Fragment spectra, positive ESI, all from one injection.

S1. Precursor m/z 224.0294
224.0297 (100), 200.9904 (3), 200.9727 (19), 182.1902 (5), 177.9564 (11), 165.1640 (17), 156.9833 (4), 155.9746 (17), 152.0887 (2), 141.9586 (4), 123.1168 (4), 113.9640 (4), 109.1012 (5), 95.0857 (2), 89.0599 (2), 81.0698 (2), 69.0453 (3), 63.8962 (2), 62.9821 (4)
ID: Fragments with one fitting formula: 69.0453 C3H5N2+. Eluted at 7.2 min.

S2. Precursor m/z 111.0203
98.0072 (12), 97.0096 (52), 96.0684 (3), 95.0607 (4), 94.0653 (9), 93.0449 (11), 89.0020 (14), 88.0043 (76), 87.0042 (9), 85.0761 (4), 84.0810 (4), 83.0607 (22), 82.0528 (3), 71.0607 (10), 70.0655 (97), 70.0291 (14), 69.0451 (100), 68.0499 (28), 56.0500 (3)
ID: Unassigned. Eluted at 7.1 min.

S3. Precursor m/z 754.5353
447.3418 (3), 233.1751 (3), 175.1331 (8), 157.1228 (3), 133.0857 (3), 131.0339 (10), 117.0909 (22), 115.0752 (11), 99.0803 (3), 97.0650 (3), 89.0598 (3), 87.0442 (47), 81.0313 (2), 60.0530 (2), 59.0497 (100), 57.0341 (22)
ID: Fragments with one fitting formula: 87.0442 C4H7O2+, 59.0497 C3H7O+, 57.0341 C3H5O+. Eluted at 7.0 min.

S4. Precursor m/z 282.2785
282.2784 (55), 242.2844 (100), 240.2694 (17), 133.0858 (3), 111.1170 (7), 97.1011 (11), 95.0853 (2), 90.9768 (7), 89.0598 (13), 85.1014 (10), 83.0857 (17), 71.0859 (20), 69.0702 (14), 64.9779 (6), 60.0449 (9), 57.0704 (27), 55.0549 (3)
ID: Tentative composition C18H36NO+. Possibly formed in the source. Eluted at 6.9 min.
Fragment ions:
- 57.0704 C4H9+
- 60.0449 C2H6NO+
- 69.0702 C5H9+
- 71.0859 C5H11+
- 83.0857 C6H11+
- 85.1014 C6H13+
- 97.1011 C7H13+
- 111.1170 C8H15+
- 240.2694 C16H34N+ loss of C2H2O
- 282.2784 C18H36NO+ (precursor)

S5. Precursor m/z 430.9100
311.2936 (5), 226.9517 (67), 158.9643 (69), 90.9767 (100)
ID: Likely inorganic or metal-containing ion. Eluted at 7.0 min.

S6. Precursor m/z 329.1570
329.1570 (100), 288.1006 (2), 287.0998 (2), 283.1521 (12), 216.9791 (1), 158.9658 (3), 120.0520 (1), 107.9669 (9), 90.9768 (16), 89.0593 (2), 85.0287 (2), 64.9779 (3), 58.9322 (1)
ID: Tentative composition C14H26NaO7+. This ion alone may not settle the call. Eluted at 6.9 min.

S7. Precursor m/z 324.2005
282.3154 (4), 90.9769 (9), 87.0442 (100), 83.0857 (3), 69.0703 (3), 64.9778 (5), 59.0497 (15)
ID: Likely formula C14H26O7 ([M+NH4]+, ion C14H30NO7+). Eluted at 7.0 min.
Fragment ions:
- 59.0497 C3H7O+
- 87.0442 C4H7O2+

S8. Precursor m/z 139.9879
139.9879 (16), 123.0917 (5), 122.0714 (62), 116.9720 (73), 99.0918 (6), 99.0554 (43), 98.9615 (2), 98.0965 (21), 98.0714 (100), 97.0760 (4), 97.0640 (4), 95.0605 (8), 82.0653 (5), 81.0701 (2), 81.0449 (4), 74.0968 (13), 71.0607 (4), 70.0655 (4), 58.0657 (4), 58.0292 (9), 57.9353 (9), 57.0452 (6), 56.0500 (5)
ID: Likely inorganic or metal-containing ion. A better scan would help confirm this. Eluted at 7.1 min.

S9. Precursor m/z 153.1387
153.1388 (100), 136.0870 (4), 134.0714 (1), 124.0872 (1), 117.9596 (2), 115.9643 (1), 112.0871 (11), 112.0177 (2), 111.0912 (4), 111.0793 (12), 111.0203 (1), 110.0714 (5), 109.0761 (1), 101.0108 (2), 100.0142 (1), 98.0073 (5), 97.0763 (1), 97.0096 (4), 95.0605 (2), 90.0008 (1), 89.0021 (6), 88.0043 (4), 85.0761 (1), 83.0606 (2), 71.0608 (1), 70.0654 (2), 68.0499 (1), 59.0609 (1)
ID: Composition C9H17N2+; not identified further. This ion alone may not settle the call. Eluted at 7.2 min.

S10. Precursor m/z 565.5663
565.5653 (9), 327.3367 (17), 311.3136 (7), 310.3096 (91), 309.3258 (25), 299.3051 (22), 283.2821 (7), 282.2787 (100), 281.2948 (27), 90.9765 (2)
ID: [M+H]+ of C36H72N2O2; probably N-[2-(hexadecanoylamino)ethyl]octadecanamide, CCCCCCCCCCCCCCCCCC(=O)NCCNC(=O)CCCCCCCCCCCCCCC or a near isomer. Likely class: Fatty Acyls. Eluted at 7.1 min.
Fragment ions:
- 281.2948 C18H37N2+
- 282.2787 C18H36NO+
- 299.3051 C18H39N2O+
- 309.3258 C20H41N2+
- 310.3096 C20H40NO+
- 327.3367 C20H43N2O+
- 565.5653 C36H73N2O2+ (precursor)
Possible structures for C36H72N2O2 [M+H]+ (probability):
- N-[2-(hexadecanoylamino)ethyl]octadecanamide, CCCCCCCCCCCCCCCCCC(=O)NCCNC(=O)CCCCCCCCCCCCCCC: 0.73
- something else: 0.27

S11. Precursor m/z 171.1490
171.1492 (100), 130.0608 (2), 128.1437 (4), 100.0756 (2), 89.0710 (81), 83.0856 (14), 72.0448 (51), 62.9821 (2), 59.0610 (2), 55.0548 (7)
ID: Likely formula C9H18N2O ([M+H]+, ion C9H19N2O+). Eluted at 7.1 min.
Fragment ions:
- 55.0548 C4H7+
- 72.0448 C3H6NO+ loss of C6H13N
- 83.0856 C6H11+ loss of C3H8N2O
- 89.0710 C3H9N2O+ loss of C6H10
- 128.1437 C8H18N+ loss of HNCO
- 171.1492 C9H19N2O+ (precursor)
Possible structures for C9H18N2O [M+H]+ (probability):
- 3-Cyclohexyl-1,1-dimethylurea, CN(C)C(=O)NC1CCCCC1: 0.28
- something else: 0.72

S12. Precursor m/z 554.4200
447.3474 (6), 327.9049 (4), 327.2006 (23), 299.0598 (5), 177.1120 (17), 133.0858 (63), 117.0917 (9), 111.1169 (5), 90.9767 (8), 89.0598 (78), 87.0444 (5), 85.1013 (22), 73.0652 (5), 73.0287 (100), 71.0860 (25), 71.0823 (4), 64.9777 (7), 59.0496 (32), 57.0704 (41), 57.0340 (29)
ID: Fragments with one fitting formula: 117.0917 C6H13O2+, 111.1169 C8H15+, 89.0598 C4H9O2+, 85.1013 C6H13+, 73.0652 C4H9O+, 73.0287 C3H5O2+, 71.0860 C5H11+, 59.0496 C3H7O+, 57.0704 C4H9+, 57.0340 C3H5O+. Eluted at 7.0 min.

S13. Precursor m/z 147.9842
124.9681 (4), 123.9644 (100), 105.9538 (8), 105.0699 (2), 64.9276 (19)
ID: Likely inorganic or metal-containing ion. Eluted at 7.1 min.

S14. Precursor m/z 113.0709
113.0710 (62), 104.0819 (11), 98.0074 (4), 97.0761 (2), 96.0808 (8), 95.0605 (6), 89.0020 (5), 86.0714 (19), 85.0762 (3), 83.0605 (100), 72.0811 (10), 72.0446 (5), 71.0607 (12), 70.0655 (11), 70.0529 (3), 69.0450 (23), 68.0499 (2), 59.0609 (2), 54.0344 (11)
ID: Likely formula C5H8N2O ([M+H]+, ion C5H9N2O+). Eluted at 6.9 min.
Fragment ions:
- 54.0344 C3H4N+ loss of C2H5NO
- 69.0450 C3H5N2+ loss of C2H4O
- 70.0655 C4H8N+ loss of HNCO
- 71.0607 C3H7N2+ loss of C2H2O
- 72.0446 C3H6NO+ loss of C2H3N
- 83.0605 C4H7N2+ loss of CH2O
- 95.0605 C5H7N2+ loss of H2O
- 113.0710 C5H9N2O+ (precursor)

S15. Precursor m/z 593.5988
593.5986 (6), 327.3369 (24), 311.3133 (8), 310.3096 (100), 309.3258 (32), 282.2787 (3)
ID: [M+H]+ of C38H76N2O2; probably CCCCCCCCCCCCCCCCCC(=O)NCCNC(=O)CCCCCCCCCCCCCCCCC or a near isomer. Likely class: Fatty Acyls. Eluted at 7.1 min.
Fragment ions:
- 309.3258 C20H41N2+
- 310.3096 C20H40NO+
- 327.3369 C20H43N2O+
- 593.5986 C38H77N2O2+ (precursor)
Possible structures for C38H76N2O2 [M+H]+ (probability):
- CCCCCCCCCCCCCCCCCC(=O)NCCNC(=O)CCCCCCCCCCCCCCCCC: 0.75
- something else: 0.25

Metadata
Species: Homo sapiens
MS platform: Q Exactive
Study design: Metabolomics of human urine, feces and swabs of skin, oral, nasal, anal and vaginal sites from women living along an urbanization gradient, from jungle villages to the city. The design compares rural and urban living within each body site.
Extract: methanol
Material: urine
Clinical group: healthy
Method: C18 positive ESI, Q Exactive
Dataset: Amerindians UrbanizationGradient
Tags: feces, urine, skin, urban
